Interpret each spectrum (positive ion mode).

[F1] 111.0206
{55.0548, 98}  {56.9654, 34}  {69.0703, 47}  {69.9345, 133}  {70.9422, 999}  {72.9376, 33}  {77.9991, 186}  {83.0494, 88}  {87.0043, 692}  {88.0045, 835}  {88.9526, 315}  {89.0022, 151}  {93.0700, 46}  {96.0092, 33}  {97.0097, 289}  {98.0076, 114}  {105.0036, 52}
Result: Likely inorganic or metal-containing ion. This scan alone may not settle the call. Eluted at 2.8 min.

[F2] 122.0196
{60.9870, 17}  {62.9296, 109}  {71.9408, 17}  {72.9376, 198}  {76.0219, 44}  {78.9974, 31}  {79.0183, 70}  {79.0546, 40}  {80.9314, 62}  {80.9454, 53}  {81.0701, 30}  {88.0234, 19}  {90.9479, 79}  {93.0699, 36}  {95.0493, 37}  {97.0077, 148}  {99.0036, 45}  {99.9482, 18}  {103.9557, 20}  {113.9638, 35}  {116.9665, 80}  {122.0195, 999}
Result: No annotation. Eluted at 2.8 min.

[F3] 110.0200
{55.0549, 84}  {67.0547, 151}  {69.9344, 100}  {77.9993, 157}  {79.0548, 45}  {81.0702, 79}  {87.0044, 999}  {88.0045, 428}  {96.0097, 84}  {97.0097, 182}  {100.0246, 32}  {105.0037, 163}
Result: Reads as magnesium adduct ion (MgC2H4N3O+). Eluted at 2.8 min.

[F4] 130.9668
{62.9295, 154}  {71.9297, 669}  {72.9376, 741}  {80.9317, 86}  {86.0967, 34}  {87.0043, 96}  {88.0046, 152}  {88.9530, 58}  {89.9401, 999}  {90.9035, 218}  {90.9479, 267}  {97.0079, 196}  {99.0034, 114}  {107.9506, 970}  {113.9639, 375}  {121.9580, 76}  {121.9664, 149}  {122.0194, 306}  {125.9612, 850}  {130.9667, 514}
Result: Reads as iron adduct ion (FeC2H5NO2+). Eluted at 2.9 min.

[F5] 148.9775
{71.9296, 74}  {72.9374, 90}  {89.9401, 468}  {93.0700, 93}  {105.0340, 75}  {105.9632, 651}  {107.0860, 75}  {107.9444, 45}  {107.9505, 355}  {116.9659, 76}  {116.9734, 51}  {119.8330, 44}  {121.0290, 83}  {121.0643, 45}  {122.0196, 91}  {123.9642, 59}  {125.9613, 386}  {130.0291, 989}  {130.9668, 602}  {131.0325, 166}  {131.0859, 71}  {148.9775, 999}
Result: Likely inorganic or metal-containing ion. Eluted at 2.9 min.

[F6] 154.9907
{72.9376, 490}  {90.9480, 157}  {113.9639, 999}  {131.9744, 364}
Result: Likely inorganic or metal-containing ion. Eluted at 3.0 min.

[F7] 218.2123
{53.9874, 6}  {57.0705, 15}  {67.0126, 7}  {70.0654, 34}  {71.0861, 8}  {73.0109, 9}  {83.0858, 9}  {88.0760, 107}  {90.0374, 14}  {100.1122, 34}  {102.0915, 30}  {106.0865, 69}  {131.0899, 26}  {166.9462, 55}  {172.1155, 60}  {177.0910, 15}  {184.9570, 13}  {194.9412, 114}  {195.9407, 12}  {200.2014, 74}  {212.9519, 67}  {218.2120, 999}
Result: The ion is C12H28NO2+. Eluted at 3.0 min.

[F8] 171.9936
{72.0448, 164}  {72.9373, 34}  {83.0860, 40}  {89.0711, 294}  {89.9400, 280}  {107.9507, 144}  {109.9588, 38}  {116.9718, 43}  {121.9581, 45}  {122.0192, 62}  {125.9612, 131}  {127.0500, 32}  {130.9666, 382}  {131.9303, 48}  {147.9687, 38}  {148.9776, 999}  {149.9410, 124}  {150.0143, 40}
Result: Likely inorganic or metal-containing ion. Eluted at 3.1 min.

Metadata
Species: Mus musculus
Mass spectrometer: Q Exactive
Extract: methanol-water (1:1)
Material: vagina
Method: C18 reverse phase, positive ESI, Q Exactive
Sex: female
Study: ABX 3D Mouse Plates 17-21
Tags: Antibiotics, mouse models
Accession: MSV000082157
